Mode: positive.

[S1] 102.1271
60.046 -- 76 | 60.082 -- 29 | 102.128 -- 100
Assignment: Ion C6H16N+, likely [M+H]+ of C6H15N; structure open. tR 3.4 min.

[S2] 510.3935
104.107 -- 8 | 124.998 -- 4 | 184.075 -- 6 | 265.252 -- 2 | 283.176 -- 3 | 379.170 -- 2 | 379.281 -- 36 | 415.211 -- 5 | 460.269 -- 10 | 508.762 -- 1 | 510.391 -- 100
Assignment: Tentative composition C26H57NO6P+. tR 2.9 min.

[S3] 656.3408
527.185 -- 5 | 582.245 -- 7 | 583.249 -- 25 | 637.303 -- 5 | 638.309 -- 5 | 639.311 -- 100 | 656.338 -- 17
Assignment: Tentative composition C33H54NO8P2+. The selected precursor is its M+2 isotope peak. (p = 0.68). tR 2.7 min.

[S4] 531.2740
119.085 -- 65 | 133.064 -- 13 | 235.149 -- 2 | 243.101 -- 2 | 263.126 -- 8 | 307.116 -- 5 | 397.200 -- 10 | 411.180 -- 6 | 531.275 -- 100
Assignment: Tentative composition C33H39O6+. This ion alone may not settle the call. (p = 0.68). tR 3.1 min.
Peak assignments: 119.085 = C9H11+ | 133.064 = C9H9O+ | 263.126 = C15H19O4+ | 307.116 = C16H19O6+ | 397.200 = C24H29O5+ | 411.180 = C24H27O6+ | 531.275 = C33H39O6+ precursor

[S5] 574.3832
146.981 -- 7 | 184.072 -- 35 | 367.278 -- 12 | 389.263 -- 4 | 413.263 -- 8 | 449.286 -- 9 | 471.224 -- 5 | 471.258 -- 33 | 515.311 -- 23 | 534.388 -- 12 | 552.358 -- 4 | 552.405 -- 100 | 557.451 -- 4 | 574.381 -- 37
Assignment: The ion is C28H58NNaO7P+. Some main peaks are unassigned, so the spectrum may be mixed. tR 3.2 min.

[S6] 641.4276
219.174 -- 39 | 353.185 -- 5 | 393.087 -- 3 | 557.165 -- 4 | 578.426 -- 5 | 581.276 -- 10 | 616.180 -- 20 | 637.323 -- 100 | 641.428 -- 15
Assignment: Tentative composition C32H63N2NaO7P+. This ion alone may not settle the call. Some main peaks are unassigned, so the spectrum may be mixed. tR 3.5 min.

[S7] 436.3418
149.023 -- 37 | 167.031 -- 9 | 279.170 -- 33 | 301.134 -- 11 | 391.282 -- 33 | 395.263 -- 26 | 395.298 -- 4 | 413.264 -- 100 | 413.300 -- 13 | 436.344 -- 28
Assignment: The ion is C26H46NO4+. This scan alone may not settle the call. Some main peaks are unassigned, so the spectrum may be mixed. tR 3.0 min.

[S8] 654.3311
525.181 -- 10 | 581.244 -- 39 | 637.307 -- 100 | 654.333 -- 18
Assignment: Tentatively CC(C)(C)c1ccc(OP2(=O)OCC3(CO2)COP(=O)(Oc2ccc(C(C)(C)C)cc2C(C)(C)C)OC3)c(C(C)(C)C)c1 (C33H50O8P2, [M+NH4]+). (p = 0.63). tR 2.8 min.
Peak assignments: 525.181 = C25H35O8P2+ | 581.244 = C29H43O8P2+ (loss of C4H11N) | 637.307 = C33H51O8P2+ (loss of NH3) | 654.333 = C33H54NO8P2+ precursor
Chance of each structure for C33H50O8P2 [M+NH4]+: CC(C)(C)c1ccc(OP2(=O)OCC3(CO2)COP(=O)(Oc2ccc(C(C)(C)C)cc2C(C)(C)C)OC3)c(C(C)(C)C)c1: 63% | something else: 37%

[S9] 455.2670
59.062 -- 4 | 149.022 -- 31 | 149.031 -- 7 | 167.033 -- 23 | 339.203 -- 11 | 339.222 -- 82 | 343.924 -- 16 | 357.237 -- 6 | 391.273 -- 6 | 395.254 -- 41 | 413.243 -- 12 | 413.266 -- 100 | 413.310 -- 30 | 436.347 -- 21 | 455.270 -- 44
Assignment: Formula candidates: C25H35N4O4+ (72% of fragment height). tR 3.0 min.

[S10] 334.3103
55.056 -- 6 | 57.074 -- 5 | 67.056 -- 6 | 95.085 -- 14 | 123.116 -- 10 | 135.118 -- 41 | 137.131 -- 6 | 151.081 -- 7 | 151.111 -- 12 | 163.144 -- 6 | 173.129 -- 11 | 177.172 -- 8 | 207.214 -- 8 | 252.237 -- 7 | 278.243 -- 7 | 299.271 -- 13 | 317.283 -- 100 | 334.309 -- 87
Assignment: Tentative composition C22H40NO+. (p = 0.80). tR 3.5 min.
Peak assignments: 55.056 = C4H7+ | 95.085 = C7H11+ | 123.116 = C9H15+ | 135.118 = C10H15+ | 137.131 = C10H17+ | 151.111 = C10H15O+ | 299.271 = C22H35+ (loss of H2O + NH3) | 317.283 = C22H37O+ (loss of NH3) | 334.309 = C22H40NO+ precursor

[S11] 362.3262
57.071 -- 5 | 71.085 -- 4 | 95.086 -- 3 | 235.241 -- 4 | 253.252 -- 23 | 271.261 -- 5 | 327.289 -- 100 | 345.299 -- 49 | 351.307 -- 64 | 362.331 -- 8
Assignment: Probably MG 17:0, C20H40O4, as [M+NH4]+. (p = 0.80). tR 3.2 min.
Peak assignments: 57.071 = C4H9+ | 253.252 = C17H33O+ | 271.261 = C17H35O2+ (loss of C3H9NO2) | 327.289 = C20H39O3+ (loss of H2O + NH3) | 345.299 = C20H41O4+ (loss of NH3) | 362.331 = C20H44NO4+ precursor

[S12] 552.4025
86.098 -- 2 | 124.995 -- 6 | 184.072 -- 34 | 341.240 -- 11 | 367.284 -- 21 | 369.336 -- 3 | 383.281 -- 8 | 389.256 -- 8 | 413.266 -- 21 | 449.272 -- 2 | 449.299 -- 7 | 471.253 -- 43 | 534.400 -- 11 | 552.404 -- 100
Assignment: Tentative composition C28H59NO7P+. (p = 0.59). tR 3.2 min.
Peak assignments: 184.072 = C5H15NO4P+ | 369.336 = C23H45O3+ | 413.266 = C19H42O7P+ | 449.299 = C23H46O6P+ | 552.404 = C28H59NO7P+ precursor

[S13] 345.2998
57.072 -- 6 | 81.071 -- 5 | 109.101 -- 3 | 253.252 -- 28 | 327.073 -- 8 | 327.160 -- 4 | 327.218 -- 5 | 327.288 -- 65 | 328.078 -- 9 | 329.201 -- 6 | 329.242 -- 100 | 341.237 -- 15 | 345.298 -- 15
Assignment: The ion is C20H41O4+. tR 3.2 min.

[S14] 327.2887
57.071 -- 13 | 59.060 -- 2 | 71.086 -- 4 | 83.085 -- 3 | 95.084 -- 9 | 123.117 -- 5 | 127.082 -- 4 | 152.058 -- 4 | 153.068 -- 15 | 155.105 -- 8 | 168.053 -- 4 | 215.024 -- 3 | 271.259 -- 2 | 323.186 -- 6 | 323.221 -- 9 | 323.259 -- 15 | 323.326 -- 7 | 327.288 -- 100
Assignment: Tentative composition C20H39O3+. This scan alone may not settle the call. tR 3.2 min.

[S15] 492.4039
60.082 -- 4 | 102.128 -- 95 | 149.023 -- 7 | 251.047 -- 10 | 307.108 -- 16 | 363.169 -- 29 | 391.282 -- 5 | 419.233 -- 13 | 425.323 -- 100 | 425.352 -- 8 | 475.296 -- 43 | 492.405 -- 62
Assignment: Tentative composition C30H54NO4+. This scan alone may not settle the call. Some main peaks are unassigned, so the spectrum may be mixed. tR 3.5 min.

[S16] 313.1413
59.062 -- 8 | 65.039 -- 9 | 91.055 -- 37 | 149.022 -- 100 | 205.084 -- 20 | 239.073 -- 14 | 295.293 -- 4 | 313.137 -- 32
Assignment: Tentative composition C19H21O4+. This scan alone may not settle the call. tR 3.1 min.

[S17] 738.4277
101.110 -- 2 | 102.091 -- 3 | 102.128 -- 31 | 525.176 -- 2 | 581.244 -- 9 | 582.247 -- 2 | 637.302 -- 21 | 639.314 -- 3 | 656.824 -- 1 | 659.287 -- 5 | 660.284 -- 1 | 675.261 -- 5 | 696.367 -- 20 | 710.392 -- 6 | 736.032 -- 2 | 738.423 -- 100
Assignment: Neutral losses: C2H4 to 710.392. Fragments with one fitting formula: 102.128 C6H16N+. tR 2.7 min.

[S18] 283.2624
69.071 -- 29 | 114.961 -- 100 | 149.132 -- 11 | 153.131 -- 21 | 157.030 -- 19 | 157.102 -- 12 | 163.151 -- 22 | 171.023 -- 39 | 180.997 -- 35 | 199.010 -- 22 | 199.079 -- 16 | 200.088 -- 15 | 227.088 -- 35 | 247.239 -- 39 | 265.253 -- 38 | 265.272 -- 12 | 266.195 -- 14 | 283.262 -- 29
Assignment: Tentative composition C18H35O2+. tR 3.2 min.

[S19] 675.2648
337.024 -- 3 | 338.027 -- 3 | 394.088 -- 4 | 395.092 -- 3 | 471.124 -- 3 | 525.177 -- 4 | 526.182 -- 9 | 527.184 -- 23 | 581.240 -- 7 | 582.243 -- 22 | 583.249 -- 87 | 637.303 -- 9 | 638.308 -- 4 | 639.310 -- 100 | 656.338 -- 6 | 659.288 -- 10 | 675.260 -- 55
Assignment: Tentative composition C33H50KO8P2+. This ion alone may not settle the call. tR 2.7 min.

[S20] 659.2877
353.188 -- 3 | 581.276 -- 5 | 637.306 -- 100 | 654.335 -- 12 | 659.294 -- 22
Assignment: Tentative composition C33H50NaO8P2+. Some main peaks are unassigned, so the spectrum may be mixed. tR 3.5 min.

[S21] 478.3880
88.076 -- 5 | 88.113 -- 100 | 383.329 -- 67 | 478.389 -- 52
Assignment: Tentative composition C29H52NO4+. This scan alone may not settle the call. (p = 0.85). tR 3.4 min.
Peak assignments: 88.076 = C4H10NO+ | 88.113 = C5H14N+ | 383.329 = C27H43O+ (loss of C2H9NO3) | 478.389 = C29H52NO4+ precursor

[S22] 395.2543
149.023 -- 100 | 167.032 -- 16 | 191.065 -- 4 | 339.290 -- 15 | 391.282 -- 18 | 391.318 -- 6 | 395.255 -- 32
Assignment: Tentative composition C21H40KO4+. This ion alone may not settle the call. tR 3.0 min.

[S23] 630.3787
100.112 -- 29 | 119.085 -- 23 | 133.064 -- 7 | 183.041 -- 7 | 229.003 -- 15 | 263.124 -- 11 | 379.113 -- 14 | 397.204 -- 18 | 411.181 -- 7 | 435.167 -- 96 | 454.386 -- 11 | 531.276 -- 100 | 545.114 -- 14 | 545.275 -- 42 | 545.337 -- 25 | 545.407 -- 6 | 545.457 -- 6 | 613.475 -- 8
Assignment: Fragments with one fitting formula: 100.112 C6H14N+. Formula candidates: C32H57NO9P+ (80% of fragment height). tR 3.1 min.

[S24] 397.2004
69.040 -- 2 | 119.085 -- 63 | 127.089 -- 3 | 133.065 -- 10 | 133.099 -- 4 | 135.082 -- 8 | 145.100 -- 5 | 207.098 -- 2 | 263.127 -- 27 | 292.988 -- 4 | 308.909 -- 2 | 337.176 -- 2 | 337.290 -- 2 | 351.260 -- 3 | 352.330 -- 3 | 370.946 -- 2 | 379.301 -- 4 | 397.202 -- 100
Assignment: Tentative composition C24H29O5+. This scan alone may not settle the call. (p = 0.88). tR 2.9 min.
Peak assignments: 119.085 = C9H11+ | 133.065 = C9H9O+ | 145.100 = C11H13+ | 263.127 = C15H19O4+ | 397.202 = C24H29O5+ precursor

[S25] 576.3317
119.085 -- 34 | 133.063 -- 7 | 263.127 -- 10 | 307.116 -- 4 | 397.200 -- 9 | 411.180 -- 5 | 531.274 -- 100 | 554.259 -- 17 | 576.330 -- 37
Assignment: Neutral losses: C2H7N to 531.274. Formula candidates: C28H51NO9P+ (84% of fragment height); C35H46NO6+ (84% of fragment height). tR 3.1 min.

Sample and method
Organism or sample type: Mus musculus
Material: plasma
Time: 10 months
Treatment: maternal Mediterranean diet plus BPA
Title: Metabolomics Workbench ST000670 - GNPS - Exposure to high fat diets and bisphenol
